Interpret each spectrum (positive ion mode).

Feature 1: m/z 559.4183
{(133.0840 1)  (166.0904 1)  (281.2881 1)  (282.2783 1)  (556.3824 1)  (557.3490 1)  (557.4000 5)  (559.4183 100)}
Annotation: Best ion formula, uncertain: C29H60NaO8+. This scan alone may not settle the call. It comes off at 7.3 min.

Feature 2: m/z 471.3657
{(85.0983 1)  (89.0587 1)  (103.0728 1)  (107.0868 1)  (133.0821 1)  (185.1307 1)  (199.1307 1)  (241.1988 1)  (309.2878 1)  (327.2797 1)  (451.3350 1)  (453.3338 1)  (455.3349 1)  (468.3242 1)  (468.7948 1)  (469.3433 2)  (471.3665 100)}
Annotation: Best ion formula, uncertain: C27H51O6+. This scan alone may not settle the call. It comes off at 7.3 min.

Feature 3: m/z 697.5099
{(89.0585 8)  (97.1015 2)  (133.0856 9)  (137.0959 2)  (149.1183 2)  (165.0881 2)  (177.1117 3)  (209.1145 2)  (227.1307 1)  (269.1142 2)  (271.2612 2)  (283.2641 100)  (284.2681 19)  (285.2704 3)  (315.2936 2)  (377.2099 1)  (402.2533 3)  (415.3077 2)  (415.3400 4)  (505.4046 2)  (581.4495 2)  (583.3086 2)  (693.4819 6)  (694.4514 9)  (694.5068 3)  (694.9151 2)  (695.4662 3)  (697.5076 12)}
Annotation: Best ion formula, uncertain: C36H73O12+. This ion alone may not settle the call. (p = 0.81). It comes off at 7.3 min.
Assigned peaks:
  133.0856 C6H13O3+
  283.2641 C18H35O2+
  697.5076 precursor

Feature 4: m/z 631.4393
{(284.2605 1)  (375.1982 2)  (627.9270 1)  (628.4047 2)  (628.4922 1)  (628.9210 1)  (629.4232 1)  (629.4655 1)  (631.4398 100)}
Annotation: Best ion formula, uncertain: C32H64NaO10+. This scan alone may not settle the call. It comes off at 7.3 min.

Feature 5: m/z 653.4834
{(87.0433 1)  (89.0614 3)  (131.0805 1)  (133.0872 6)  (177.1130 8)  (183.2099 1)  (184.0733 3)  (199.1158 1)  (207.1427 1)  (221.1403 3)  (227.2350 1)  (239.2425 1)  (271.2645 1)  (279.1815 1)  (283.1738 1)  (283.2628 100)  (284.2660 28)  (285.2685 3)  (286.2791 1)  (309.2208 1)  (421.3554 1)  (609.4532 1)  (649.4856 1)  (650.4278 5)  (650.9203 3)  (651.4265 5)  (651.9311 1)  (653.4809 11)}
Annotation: Best ion formula, uncertain: C34H69O11+. This scan alone may not settle the call. (p = 0.80). It comes off at 7.3 min.
Assigned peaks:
  283.2628 C18H35O2+
  653.4809 precursor

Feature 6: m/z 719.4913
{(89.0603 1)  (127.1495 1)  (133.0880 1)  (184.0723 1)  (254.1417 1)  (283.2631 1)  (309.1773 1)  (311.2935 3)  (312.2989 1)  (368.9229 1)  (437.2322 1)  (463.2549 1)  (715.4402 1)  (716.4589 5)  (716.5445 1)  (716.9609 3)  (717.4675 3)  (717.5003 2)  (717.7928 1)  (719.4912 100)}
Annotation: Best ion formula, uncertain: C36H72NaO12+. This scan alone may not settle the call. It comes off at 7.3 min.

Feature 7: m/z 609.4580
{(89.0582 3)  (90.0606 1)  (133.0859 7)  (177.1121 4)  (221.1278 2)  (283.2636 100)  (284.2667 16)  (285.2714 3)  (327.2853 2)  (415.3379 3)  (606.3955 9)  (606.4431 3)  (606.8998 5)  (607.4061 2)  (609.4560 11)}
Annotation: Best ion formula, uncertain: C32H65O10+. This scan alone may not settle the call. (p = 0.81). It comes off at 7.4 min.
Ranked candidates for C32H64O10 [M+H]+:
  CCCCCCCCCCCCCCCC(=O)OCCOCCOCCOCCOCCOCCOCCOCCO 0.15
  something else 0.85
Assigned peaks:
  133.0859 C6H13O3+
  283.2636 C18H35O2+
  609.4560 precursor

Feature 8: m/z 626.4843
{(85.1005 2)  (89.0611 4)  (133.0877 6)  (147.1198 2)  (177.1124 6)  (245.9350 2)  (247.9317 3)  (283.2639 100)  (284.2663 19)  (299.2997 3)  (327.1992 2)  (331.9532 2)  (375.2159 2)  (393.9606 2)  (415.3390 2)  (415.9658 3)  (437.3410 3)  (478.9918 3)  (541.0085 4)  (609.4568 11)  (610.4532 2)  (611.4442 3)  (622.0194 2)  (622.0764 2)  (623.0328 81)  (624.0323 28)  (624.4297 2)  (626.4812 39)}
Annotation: Tentatively CCCCCCCCCCCCCCCC(=O)OCCOCCOCCOCCOCCOCCOCCOCCO or a related isomer (C32H64O10, [M+NH4]+). It comes off at 7.4 min.

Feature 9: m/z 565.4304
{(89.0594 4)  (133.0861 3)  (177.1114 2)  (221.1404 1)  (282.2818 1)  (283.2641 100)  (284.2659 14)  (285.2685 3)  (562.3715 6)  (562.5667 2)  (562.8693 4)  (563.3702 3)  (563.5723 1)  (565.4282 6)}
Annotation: Tentatively CCCCCCCCCCCCCCCC(=O)OCCOCCOCCOCCOCCOCCOCCO or a related isomer (C30H60O9, [M+H]+). (p = 0.55). It comes off at 7.4 min.
Ranked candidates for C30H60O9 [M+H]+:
  CCCCCCCCCCCCCCCC(=O)OCCOCCOCCOCCOCCOCCOCCO 0.55
  CCCCCCCCC(CCCCCC)C(=O)OCCOCCOCCOCCOCCOCCOCCO (in silico) 0.03
  something else 0.42
Assigned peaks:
  89.0594 C4H9O2+
  283.2641 C18H35O2+
  565.4282 precursor

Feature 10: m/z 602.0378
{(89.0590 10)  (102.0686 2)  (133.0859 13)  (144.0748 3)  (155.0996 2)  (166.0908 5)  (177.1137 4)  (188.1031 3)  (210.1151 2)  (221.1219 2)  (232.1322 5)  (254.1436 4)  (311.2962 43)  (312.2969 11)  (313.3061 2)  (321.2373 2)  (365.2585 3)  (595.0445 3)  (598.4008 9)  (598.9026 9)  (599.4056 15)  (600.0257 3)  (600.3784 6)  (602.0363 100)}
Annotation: Fragments with one fitting formula: 133.0859 C6H13O3+, 89.0590 C4H9O2+. Often a marker: 133.0859 (polyethylene glycol unit), 89.0590 (polyethylene glycol unit); isomers are possible. Formula: undetermined. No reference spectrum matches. It comes off at 7.5 min.

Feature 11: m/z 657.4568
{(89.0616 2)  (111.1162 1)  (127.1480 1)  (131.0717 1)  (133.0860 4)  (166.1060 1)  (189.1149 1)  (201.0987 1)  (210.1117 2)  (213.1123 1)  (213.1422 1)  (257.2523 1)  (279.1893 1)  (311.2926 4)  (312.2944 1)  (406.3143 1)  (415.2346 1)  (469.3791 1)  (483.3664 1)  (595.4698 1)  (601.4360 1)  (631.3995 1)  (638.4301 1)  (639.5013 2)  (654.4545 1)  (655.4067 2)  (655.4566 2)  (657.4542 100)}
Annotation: Best ion formula, uncertain: C36H65O10+. It comes off at 7.5 min.

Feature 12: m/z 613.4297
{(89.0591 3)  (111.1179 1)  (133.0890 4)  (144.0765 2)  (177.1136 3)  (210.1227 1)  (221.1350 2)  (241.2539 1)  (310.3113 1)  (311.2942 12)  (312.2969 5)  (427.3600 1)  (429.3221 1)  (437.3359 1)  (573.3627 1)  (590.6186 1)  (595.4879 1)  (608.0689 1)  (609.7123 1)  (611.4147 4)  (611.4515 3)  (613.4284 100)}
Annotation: Composition C32H62NaO9+; not identified further. This scan alone may not settle the call. It comes off at 7.5 min.

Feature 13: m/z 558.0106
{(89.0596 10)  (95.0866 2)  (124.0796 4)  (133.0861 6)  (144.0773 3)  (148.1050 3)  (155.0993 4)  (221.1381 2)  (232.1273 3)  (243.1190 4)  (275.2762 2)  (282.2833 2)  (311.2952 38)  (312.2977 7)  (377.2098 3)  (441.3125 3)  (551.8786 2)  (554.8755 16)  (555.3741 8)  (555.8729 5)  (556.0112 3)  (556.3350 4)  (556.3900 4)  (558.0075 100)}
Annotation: Fragments with one fitting formula: 133.0861 C6H13O3+, 89.0596 C4H9O2+. Often a marker: 133.0861 (polyethylene glycol unit), 89.0596 (polyethylene glycol unit); isomers are possible. Formula: undetermined. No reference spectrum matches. It comes off at 7.5 min.

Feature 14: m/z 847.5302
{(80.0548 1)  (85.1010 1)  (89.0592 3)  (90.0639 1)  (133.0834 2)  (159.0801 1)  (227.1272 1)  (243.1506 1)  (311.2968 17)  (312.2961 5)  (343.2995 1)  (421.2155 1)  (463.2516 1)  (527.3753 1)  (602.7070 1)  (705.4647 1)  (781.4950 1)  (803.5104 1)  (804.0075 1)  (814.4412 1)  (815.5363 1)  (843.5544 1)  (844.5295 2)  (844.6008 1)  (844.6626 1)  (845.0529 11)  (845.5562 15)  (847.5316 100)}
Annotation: Fragments with one fitting formula: 89.0592 C4H9O2+, 85.1010 C6H13+. Often a marker: 89.0592 (polyethylene glycol unit); isomers are possible. Formula: undetermined. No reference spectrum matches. It comes off at 7.5 min.

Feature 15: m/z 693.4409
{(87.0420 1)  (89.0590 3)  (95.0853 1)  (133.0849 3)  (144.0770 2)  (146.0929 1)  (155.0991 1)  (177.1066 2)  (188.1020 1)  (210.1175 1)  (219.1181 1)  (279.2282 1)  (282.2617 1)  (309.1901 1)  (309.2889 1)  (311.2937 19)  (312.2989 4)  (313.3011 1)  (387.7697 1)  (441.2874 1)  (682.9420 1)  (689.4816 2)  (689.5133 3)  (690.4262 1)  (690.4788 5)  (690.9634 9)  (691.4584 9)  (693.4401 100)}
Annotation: Fragments with one fitting formula: 95.0853 C7H11+, 89.0590 C4H9O2+. Often a marker: 89.0590 (polyethylene glycol unit); isomers are possible. Formula: undetermined. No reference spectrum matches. It comes off at 7.6 min.

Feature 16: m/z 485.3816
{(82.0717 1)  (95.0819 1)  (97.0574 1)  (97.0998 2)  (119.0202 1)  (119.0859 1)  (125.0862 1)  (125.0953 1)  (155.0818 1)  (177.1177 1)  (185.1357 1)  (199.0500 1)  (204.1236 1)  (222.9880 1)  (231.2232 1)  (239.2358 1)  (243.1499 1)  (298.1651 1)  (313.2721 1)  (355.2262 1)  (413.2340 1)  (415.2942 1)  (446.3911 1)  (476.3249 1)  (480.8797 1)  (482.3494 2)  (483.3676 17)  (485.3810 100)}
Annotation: Best ion formula, uncertain: C26H54NaO6+. This scan alone may not settle the call. It comes off at 7.6 min.

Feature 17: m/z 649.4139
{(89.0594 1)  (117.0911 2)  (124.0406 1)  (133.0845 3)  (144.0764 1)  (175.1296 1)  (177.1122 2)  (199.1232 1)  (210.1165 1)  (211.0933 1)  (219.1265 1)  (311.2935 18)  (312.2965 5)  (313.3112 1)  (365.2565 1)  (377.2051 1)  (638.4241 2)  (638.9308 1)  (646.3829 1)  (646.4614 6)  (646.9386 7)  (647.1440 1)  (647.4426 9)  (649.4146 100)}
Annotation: Fragments with one fitting formula: 144.0764 C5H10N3O2+, 117.0911 C6H13O2+, 89.0594 C4H9O2+. Formula: undetermined. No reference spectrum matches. It comes off at 7.7 min.

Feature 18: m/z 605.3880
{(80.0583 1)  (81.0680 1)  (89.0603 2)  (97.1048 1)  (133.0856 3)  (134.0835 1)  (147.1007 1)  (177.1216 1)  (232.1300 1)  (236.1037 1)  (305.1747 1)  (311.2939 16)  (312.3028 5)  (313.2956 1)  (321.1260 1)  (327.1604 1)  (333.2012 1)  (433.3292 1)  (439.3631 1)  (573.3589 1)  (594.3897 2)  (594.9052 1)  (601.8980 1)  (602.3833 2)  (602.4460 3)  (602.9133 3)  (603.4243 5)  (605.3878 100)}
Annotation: Fragments with one fitting formula: 133.0856 C6H13O3+, 89.0603 C4H9O2+. Often a marker: 133.0856 (polyethylene glycol unit); isomers are possible. Formula: undetermined. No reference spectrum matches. It comes off at 7.7 min.

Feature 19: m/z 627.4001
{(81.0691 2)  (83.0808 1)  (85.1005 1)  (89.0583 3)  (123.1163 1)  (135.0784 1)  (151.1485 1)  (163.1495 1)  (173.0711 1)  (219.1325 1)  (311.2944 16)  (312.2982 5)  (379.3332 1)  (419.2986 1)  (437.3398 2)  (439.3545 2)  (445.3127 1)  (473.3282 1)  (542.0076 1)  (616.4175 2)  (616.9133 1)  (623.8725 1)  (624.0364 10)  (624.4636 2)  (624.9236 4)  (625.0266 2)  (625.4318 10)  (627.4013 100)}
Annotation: Fragments with one fitting formula: 151.1485 C11H19+, 123.1163 C9H15+, 85.1005 C6H13+, 81.0691 C6H9+. Formula: undetermined. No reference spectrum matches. It comes off at 7.7 min.
